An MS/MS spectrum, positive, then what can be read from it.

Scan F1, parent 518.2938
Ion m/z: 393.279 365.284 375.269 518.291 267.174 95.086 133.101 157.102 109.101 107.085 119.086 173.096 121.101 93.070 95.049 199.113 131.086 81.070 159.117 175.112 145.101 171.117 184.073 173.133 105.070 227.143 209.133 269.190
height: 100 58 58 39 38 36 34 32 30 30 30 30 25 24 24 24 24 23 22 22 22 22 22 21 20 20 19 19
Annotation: Low-mass fragments fit 173.133 C13H17+, 171.117 C13H15+, 159.117 C12H15+, 157.102 C12H13+, 145.101 C11H13+, 133.101 C10H13+, 131.086 C10H11+, 121.101 C9H13+, 119.086 C9H11+, 109.101 C8H13+, 107.085 C8H11+, 105.070 C8H9+, 95.086 C7H11+, 95.049 C6H7O+, 93.070 C7H9+, 81.070 C6H9+. Formula: undetermined. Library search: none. Elutes at 9.6 min.

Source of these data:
Source given for the study: environmental samples
MS platform: Q Exactive
Study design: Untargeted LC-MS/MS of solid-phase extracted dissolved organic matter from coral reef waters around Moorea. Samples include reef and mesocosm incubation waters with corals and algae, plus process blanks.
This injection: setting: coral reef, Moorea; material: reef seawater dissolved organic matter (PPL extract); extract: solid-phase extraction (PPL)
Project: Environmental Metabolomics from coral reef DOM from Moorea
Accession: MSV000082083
